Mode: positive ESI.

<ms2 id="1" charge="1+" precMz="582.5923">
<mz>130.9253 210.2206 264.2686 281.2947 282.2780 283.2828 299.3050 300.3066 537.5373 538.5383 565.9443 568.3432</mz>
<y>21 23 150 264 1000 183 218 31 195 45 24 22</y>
<label>"" "" "C18H34N+" "C18H37N2+" "C18H36NO+" "" "C18H39N2O+" "" "C34H69N2O2+ (C2H7N lost)" "" "" ""</label>
</ms2>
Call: Tentatively N-[2-(hexadecanoylamino)ethyl]octadecanamide, CCCCCCCCCCCCCCCCCC(=O)NCCNC(=O)CCCCCCCCCCCCCCC or a related isomer (C36H72N2O2, [M+NH4]+). Elutes at 43 s.
Structure candidates for C36H72N2O2 [M+NH4]+, most likely first: N-[2-(hexadecanoylamino)ethyl]octadecanamide, CCCCCCCCCCCCCCCCCC(=O)NCCNC(=O)CCCCCCCCCCCCCCC: 0.41; not listed: 0.59

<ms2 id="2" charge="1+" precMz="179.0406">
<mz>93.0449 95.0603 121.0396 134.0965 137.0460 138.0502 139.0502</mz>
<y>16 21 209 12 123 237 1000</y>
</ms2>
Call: No confident match or formula. Elutes at 84 s.

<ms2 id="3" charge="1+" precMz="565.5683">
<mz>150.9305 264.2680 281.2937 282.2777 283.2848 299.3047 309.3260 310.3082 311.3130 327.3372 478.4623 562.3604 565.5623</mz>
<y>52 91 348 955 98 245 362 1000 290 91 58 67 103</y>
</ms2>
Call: Likely formula C36H72N2O2 ([M+H]+, ion C36H73N2O2+). Elutes at 142 s.

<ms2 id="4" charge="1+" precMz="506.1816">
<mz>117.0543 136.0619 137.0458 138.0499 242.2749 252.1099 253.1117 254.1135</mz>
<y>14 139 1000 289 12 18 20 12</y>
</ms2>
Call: Low-mass fragments fit 137.0458 C5H5N4O+, 136.0619 C5H6N5+. Elutes at 142 s.

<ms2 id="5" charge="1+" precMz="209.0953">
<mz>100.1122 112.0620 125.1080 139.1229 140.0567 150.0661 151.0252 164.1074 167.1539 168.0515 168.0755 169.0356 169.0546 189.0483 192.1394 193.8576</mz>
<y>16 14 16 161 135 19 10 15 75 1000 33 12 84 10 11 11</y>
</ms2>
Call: No annotation. Elutes at 149 s.

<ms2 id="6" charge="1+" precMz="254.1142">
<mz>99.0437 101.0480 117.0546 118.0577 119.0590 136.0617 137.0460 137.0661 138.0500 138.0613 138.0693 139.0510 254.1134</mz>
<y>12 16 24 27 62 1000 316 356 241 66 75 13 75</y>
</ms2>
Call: Low-mass fragments fit 136.0617 C5H6N5+. Commonly read as 136.0617 (protonated adenine), though other structures fit. Elutes at 151 s.

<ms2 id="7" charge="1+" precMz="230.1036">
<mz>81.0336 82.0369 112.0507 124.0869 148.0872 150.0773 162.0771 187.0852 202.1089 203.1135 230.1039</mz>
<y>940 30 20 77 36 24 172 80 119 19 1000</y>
<label>"C5H5O+ (C6H7N5 lost)" "" "" "" "" "" "C7H8N5+ (C4H4O lost)" "" "C10H12N5+ (CO lost)" "" "C11H12N5O+ (precursor)"</label>
</ms2>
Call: Tentatively Cn1cnc2c(NCc3ccco3)ncnc21 or a related isomer (C11H11N5O, [M+H]+). Elutes at 206 s.
Structure candidates for C11H11N5O [M+H]+, most likely first: Cn1cnc2c(NCc3ccco3)ncnc21: 0.17; not listed: 0.83

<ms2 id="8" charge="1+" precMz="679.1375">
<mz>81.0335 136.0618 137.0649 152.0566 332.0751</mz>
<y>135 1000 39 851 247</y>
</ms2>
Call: Low-mass fragments fit 136.0618 C5H6N5+, 81.0335 C5H5O+. Commonly read as 136.0618 (protonated adenine), though other structures fit. Formula candidates: C19H33N6O17P2+ (100% of fragment height). Elutes at 325 s.

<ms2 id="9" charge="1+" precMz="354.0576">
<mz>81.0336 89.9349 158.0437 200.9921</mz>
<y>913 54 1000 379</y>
<label>"C5H5O+" "" "C5H5N5Na+ (C5H9O6P lost)" "C5H7NaO5P+ (C5H7N5O lost)"</label>
</ms2>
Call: Tentatively Deoxyadenosine monophosphate, Nc1ncnc2c1ncn2C1CC(O)C(COP(=O)(O)O)O1 (C10H14N5O6P, [M+Na]+). Elutes at 326 s.
Structure candidates for C10H14N5O6P [M+Na]+, most likely first: Deoxyadenosine monophosphate, Nc1ncnc2c1ncn2C1CC(O)C(COP(=O)(O)O)O1: 0.55; Nc1ncc2ncn(C3CC(O)C(COP(=O)(O)O)O3)c2n1: 0.12; not listed: 0.33

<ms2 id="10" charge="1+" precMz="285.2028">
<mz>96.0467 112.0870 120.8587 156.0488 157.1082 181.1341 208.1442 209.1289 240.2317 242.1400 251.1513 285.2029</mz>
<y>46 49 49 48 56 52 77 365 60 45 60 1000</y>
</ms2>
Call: Low-mass fragments fit 157.1082 C6H13N4O+, 112.0870 C5H10N3+. Elutes at 387 s.

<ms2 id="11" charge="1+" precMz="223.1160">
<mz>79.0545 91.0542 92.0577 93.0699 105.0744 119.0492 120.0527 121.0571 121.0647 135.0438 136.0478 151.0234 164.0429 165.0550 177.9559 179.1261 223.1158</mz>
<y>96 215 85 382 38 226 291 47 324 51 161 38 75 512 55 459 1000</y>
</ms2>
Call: Composition C12H16NO3+; not identified further. The selected precursor is its M+1 isotope peak. Elutes at 695 s.

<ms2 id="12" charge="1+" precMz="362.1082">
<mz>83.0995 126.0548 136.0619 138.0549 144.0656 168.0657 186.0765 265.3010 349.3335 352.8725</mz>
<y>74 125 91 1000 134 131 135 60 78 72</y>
<label>"" "C6H8NO2+" "" "C7H8NO2+" "C6H10NO3+" "C8H10NO3+ (C6H10O7 lost)" "C8H12NO4+ (C6H8O6 lost)" "" "" ""</label>
</ms2>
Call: Tentatively CC(=O)NC1C(O)OC(CO)C(O)C1OC1OC(C(=O)O)=CC(O)C1O (C14H21NO11, [M+H-H2O]+). Likely class: Organooxygen compounds. Elutes at 796 s.
Structure candidates for C14H21NO11 [M+H-H2O]+, most likely first: CC(=O)NC1C(O)OC(CO)C(O)C1OC1OC(C(=O)O)=CC(O)C1O: 0.57; CC(=O)NC1C(O)OC(CO)C(OC2OC(C(=O)O)=CC(O)C2O)C1O: 0.09; CC(=O)NC(C=O)C(OC1OC(C(=O)O)=CC(O)C1O)C(O)C(O)CO: 0.07; CC(=O)NC1C(OCC(O)C2OC(=O)C(O)=C2O)OC(CO)C(O)C1O: 0.06; not listed: 0.21

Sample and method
Sample origin: Homo sapiens
Instrument: Q Exactive
Aspergillus reads: present
Material: sputum
Method: HILIC positive DDA Q Exactive
Extract: methanol, then water/methanol 4:1
Clinical group: cystic fibrosis
Treatment: tobramycin
Project: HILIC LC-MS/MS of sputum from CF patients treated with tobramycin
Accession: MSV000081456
